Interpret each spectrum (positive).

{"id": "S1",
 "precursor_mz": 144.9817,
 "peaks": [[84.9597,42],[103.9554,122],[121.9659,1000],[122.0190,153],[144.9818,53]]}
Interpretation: Likely inorganic or metal-containing ion. Estimated probability 0.80. Retention time: 2.7 min.

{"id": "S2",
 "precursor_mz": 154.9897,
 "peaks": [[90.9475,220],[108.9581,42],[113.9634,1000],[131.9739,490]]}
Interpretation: Likely inorganic or metal-containing ion. Estimated probability 0.80. Retention time: 2.3 min.

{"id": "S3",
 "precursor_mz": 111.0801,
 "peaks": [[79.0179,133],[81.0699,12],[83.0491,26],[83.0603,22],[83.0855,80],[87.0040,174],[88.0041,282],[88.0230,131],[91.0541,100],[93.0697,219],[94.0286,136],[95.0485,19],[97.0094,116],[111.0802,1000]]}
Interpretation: Likely formula C7H10O ([M+H]+, ion C7H11O+). Retention time: 2.8 min.

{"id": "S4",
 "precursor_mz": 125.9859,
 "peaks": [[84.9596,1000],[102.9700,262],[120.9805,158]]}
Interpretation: Probably not a sample metabolite as such: calcium adduct ion, CaC3H4NO2+. Estimated probability 0.65. Retention time: 2.8 min.

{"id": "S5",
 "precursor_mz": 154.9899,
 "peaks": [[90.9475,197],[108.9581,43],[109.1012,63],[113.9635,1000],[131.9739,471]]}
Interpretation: Likely inorganic or metal-containing ion. Estimated probability 0.80. Retention time: 2.8 min.

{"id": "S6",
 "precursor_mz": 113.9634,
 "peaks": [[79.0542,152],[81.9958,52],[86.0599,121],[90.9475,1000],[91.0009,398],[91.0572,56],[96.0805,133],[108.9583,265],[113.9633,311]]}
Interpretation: No formula scored well. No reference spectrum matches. Retention time: 2.8 min.

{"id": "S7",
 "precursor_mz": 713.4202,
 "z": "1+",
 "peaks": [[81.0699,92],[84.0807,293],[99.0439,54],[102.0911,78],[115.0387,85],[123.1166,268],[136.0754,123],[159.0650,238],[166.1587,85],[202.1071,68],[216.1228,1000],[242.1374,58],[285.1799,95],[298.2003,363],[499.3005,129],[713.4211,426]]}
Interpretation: Best ion formula, uncertain: C36H61N2O12+. Estimated probability 0.67. Retention time: 2.5 min.
Peak formulas, by exact mass: 81.0699 C6H9+; 84.0807 C5H10N+; 99.0439 C5H7O2+; 102.0911 C5H12NO+; 115.0387 C5H7O3+; 123.1166 C9H15+; 136.0754 C8H10NO+; 159.0650 C7H11O4+; 166.1587 C11H20N+; 202.1071 C9H16NO4+; 216.1228 C10H18NO4+; 242.1374 C12H20NO4+; 285.1799 C14H25N2O4+; 298.2003 C16H28NO4+; 499.3005 C25H43N2O8+; 713.4211 C36H61N2O12+ (precursor)

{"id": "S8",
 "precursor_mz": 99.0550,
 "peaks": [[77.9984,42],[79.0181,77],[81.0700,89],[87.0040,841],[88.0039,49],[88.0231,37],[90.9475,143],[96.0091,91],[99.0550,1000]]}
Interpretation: Best ion formula, uncertain: C4H7N2O+. Retention time: 2.8 min.

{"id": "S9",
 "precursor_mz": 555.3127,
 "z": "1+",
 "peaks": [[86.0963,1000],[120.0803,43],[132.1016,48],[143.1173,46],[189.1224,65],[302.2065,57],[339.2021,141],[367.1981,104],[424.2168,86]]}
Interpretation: Likely formula C25H42N6O8 ([M+H]+, ion C25H43N6O8+). Estimated probability 0.74. Retention time: 2.6 min.
Peak formulas, by exact mass: 86.0963 C5H12N+; 120.0803 C8H10N+; 132.1016 C6H14NO2+; 143.1173 C7H15N2O+; 189.1224 C8H17N2O3+; 302.2065 C14H28N3O4+; 424.2168 C19H30N5O6+

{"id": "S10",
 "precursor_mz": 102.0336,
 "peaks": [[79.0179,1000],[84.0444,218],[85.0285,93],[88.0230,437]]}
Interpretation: No formula scored well. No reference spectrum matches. Retention time: 2.7 min.

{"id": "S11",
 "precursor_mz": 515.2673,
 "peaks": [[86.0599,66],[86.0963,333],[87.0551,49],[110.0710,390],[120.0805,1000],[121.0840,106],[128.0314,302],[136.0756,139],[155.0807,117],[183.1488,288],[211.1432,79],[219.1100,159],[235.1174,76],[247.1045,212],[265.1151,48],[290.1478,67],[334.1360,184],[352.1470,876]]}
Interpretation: Fragments with one fitting formula: 136.0756 C8H10NO+, 120.0805 C8H10N+, 86.0963 C5H12N+, 86.0599 C4H8NO+. Often a marker: 120.0805 (phenylalanine immonium), 86.0963 (leucine or isoleucine immonium); isomers are possible. No formula scored well. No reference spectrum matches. Retention time: 2.2 min.

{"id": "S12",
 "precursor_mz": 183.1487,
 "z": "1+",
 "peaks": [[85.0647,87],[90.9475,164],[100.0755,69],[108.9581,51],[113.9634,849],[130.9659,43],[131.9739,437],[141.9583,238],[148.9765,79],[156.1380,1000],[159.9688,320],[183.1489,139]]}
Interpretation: Ion formula C10H19N2O+; adduct and structure open. A better scan would help confirm this. Much of the strong signal is not assigned to this ion. Retention time: 2.7 min.

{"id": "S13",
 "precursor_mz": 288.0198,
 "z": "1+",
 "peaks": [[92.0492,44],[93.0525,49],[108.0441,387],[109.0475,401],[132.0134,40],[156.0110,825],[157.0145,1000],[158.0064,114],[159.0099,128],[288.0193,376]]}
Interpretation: Likely Cc1onc(NS(=O)(=O)c2ccc(N)cc2)c1Cl (C10H10ClN3O3S, [M+H]+). Estimated probability 0.73. Retention time: 2.2 min.
Peak formulas, by exact mass: 92.0492 C6H6N+; 108.0441 C6H6NO+; 156.0110 C6H6NO2S+; 159.0099 C6H7O3S+; 288.0193 C10H11ClN3O3S+ (precursor)
Candidates for C10H10ClN3O3S [M+H]+, with the chance of each: Cc1onc(NS(=O)(=O)c2ccc(N)cc2)c1Cl, p=73%; not listed, p=27%

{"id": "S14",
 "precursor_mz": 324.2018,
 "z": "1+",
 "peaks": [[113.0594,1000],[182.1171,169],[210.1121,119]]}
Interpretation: No formula scored well. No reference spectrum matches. Retention time: 2.6 min.

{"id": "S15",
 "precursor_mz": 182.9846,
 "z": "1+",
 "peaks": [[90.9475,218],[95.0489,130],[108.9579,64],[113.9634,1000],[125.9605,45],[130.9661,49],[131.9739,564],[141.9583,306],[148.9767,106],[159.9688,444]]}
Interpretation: Likely inorganic or metal-containing ion. Estimated probability 0.80. Retention time: 2.4 min.

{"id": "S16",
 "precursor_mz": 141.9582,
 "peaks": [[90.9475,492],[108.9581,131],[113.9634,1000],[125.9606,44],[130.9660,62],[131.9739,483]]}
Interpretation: Likely inorganic or metal-containing ion. Estimated probability 0.80. Retention time: 2.5 min.

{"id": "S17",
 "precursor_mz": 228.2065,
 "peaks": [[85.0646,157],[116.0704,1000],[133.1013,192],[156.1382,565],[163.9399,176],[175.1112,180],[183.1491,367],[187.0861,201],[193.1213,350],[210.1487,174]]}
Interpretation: Best ion formula, uncertain: C12H26N3O+. A better scan would help confirm this. Retention time: 2.8 min.

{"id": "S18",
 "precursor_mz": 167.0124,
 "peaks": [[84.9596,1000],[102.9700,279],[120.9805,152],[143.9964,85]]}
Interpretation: Likely inorganic or metal-containing ion. Estimated probability 0.80. Retention time: 2.6 min.

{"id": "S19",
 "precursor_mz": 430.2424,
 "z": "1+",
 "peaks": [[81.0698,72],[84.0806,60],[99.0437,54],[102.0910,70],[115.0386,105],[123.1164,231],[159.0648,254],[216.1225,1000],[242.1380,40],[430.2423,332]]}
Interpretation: Likely COC(=O)CCC(=O)OCCN1C(C)(C)CC(OC(=O)CCC(=O)OC)CC1(C)C (C21H35NO8, [M+H]+). Estimated probability 0.78. Retention time: 2.4 min.
Peak formulas, by exact mass: 81.0698 C6H9+; 84.0806 C5H10N+ tetrahydropyridinium (piperidine type); 99.0437 C5H7O2+; 102.0910 C5H12NO+; 115.0386 C5H7O3+; 123.1164 C9H15+; 159.0648 C7H11O4+; 216.1225 C10H18NO4+; 242.1380 C12H20NO4+; 430.2423 C21H36NO8+ (precursor)
Candidates for C21H35NO8 [M+H]+, with the chance of each: COC(=O)CCC(=O)OCCN1C(C)(C)CC(OC(=O)CCC(=O)OC)CC1(C)C, p=78%; not listed, p=22%

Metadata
Organism: Homo sapiens
Acquired on: Q Exactive
Preparation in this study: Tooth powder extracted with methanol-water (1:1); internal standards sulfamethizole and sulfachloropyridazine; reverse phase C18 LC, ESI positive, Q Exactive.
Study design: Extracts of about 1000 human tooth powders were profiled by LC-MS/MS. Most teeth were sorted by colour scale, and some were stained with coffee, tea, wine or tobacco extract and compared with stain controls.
Clinical group: no disease reported
Method: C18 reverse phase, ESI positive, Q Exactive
Material: tooth powder
Extract: methanol-water (1:1)
Project: phase2 1000 teeth
MassIVE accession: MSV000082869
